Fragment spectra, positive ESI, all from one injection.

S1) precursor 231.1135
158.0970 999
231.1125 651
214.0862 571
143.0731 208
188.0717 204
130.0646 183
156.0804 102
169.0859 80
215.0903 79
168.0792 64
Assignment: Mass differences fit NH3 to 214.0862, C2H5NO2 to 156.0804. Main product ions: 214.0862 C13H12NO2+, 158.0970 C11H12N+, 130.0646 C9H8N+. [M+H]+ of C13H14N2O2, probably Tetrahydroharman-3-carboxylic acid, CC1NC(C(=O)O)Cc2c1[nH]c1ccccc21. (p = 0.80). tR 107 s.
Possible structures for C13H14N2O2 [M+H]+ (probability): 80% Tetrahydroharman-3-carboxylic acid, CC1NC(C(=O)O)Cc2c1[nH]c1ccccc21; 20% other

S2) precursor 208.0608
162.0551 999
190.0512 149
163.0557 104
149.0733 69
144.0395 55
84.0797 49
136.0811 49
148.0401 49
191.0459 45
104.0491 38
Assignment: Mass differences fit H2O to 190.0512, CH2O2 to 162.0551. Ion C10H10NO4+, likely [M+H]+ of C10H9NO4; structure open. A better scan would help confirm this. (p = 0.92). tR 94 s.

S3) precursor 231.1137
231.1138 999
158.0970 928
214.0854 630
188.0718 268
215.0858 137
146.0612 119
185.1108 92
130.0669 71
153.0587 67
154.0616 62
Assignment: [M+H]+ of C13H14N2O2, probably Tetrahydroharman-3-carboxylic acid, CC1NC(C(=O)O)Cc2c1[nH]c1ccccc21. A better scan would help confirm this. (p = 0.80). tR 133 s.
Possible structures for C13H14N2O2 [M+H]+ (probability): 80% Tetrahydroharman-3-carboxylic acid, CC1NC(C(=O)O)Cc2c1[nH]c1ccccc21; 20% other

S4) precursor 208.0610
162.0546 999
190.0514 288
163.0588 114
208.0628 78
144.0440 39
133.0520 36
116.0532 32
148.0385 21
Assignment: Mass differences fit CH2O2 to 162.0546. Ion C10H10NO4+, likely [M+H]+ of C10H9NO4; structure open. A better scan would help confirm this. (p = 0.91). tR 93 s.

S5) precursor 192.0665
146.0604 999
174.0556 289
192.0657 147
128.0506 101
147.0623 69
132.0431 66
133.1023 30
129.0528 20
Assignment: Mass differences fit H2O to 174.0556, CH2O2 to 146.0604, CH2O2 + H2O to 128.0506. [M+H]+ of C10H9NO3; best candidate, uncertain: (2-oxo-2,3-dihydro-1H-indol-3-yl)acetic acid, O=C(O)CC1C(O)=Nc2ccccc21. A better scan would help confirm this. (p = 0.55). tR 138 s.
Possible structures for C10H9NO3 [M+H]+ (probability): 55% (2-oxo-2,3-dihydro-1H-indol-3-yl)acetic acid, O=C(O)CC1C(O)=Nc2ccccc21; 4% 5-hydroxyindole-3-acetic acid, O=C(O)Cc1c[nH]c2ccc(O)cc12; 41% other

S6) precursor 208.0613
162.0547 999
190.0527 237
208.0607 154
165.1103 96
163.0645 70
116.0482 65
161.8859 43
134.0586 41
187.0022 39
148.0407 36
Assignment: Mass differences fit CH2O2 to 162.0547. Ion C10H10NO4+, likely [M+H]+ of C10H9NO4; structure open. A better scan would help confirm this. (p = 0.92). tR 91 s.

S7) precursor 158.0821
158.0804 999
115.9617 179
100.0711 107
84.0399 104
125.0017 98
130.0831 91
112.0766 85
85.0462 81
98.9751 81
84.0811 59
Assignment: Mass differences fit CH2O2 to 112.0766, C2H2O3 to 84.0811. Ion formula C7H12NO3+; adduct and structure open. A better scan would help confirm this. tR 34 s.

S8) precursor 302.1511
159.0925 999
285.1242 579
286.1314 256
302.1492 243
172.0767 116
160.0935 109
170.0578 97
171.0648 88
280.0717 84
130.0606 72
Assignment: Mass differences fit NH3 to 285.1242. Assigned ions: 285.1242 C16H17N2O3+, 172.0767 C11H10NO+, 159.0925 C10H11N2+, 130.0606 C4H8N3O2+. [M+H]+ of C16H19N3O3; probably trp-pro, NC(Cc1c[nH]c2ccccc12)C(=O)N1CCCC1C(=O)O or a near isomer. Class: Carboxylic acids and derivatives. (p = 0.76). tR 144 s.
Possible structures for C16H19N3O3 [M+H]+ (probability): 47% trp-pro, NC(Cc1c[nH]c2ccccc12)C(=O)N1CCCC1C(=O)O; 4% NC(Cc1cc2ccccc2[nH]1)C(=O)N1CCCC1C(=O)O; 49% other

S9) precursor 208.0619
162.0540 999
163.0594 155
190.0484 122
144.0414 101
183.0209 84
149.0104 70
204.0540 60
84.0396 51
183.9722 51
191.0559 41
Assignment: Ion formula probably C10H10NO4+. A better scan would help confirm this. (p = 0.58). tR 94 s.

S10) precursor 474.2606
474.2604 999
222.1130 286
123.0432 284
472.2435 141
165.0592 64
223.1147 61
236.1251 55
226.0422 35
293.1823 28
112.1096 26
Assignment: Fragment formulas: 222.1130 C12H16NO3+, 123.0432 C7H7O2+. [M+H]+ of C25H35N3O6; probably Di-dihydrocaffeoyl spermidine, O=C(CCc1ccc(O)c(O)c1)NCCCCNCCCNC(=O)CCc1ccc(O)c(O)c1 or a near isomer. (p = 0.76). tR 140 s.
Possible structures for C25H35N3O6 [M+H]+ (probability): 47% Di-dihydrocaffeoyl spermidine, O=C(CCc1ccc(O)c(O)c1)NCCCCNCCCNC(=O)CCc1ccc(O)c(O)c1; 5% NCCCN(CCCCNC(=O)CCc1ccc(O)c(O)c1)C(=O)CCc1ccc(O)c(O)c1; 3% NCCCCN(CCCNC(=O)CCc1ccc(O)c(O)c1)C(=O)CCc1ccc(O)c(O)c1; 45% other

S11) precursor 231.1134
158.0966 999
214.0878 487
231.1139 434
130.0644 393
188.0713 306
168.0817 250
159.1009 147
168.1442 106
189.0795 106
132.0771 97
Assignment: [M+H]+ of C13H14N2O2, probably Tetrahydroharman-3-carboxylic acid, CC1NC(C(=O)O)Cc2c1[nH]c1ccccc21. Class: Harmala alkaloids. A better scan would help confirm this. (p = 0.80). tR 105 s.
Possible structures for C13H14N2O2 [M+H]+ (probability): 80% Tetrahydroharman-3-carboxylic acid, CC1NC(C(=O)O)Cc2c1[nH]c1ccccc21; 20% other

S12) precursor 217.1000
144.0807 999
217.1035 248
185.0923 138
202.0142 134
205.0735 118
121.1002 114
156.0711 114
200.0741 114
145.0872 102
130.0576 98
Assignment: Mass differences fit NH3 to 200.0741. tR 89 s.

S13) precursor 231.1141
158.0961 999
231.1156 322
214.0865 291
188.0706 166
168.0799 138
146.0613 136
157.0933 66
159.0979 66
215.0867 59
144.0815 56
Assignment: Mass differences fit NH3 to 214.0865. [M+H]+ of C13H14N2O2, probably Tetrahydroharman-3-carboxylic acid, CC1NC(C(=O)O)Cc2c1[nH]c1ccccc21. Class: Harmala alkaloids. A better scan would help confirm this. (p = 0.80). tR 107 s.
Possible structures for C13H14N2O2 [M+H]+ (probability): 80% Tetrahydroharman-3-carboxylic acid, CC1NC(C(=O)O)Cc2c1[nH]c1ccccc21; 20% other

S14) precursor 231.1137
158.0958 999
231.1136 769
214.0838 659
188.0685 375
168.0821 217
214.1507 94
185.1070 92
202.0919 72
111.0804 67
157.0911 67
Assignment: Ion formula C13H15N2O2+; adduct and structure open. A better scan would help confirm this. tR 133 s.

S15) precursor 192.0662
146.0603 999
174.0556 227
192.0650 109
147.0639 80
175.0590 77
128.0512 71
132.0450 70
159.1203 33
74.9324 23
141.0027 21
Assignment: Mass differences fit H2O to 174.0556, CH2O2 to 146.0603. [M+H]+ of C10H9NO3; best candidate, uncertain: (2-oxo-2,3-dihydro-1H-indol-3-yl)acetic acid, O=C(O)CC1C(O)=Nc2ccccc21. A better scan would help confirm this. (p = 0.57). tR 139 s.
Possible structures for C10H9NO3 [M+H]+ (probability): 57% (2-oxo-2,3-dihydro-1H-indol-3-yl)acetic acid, O=C(O)CC1C(O)=Nc2ccccc21; 4% 5-hydroxyindole-3-acetic acid, O=C(O)Cc1c[nH]c2ccc(O)cc12; 39% other
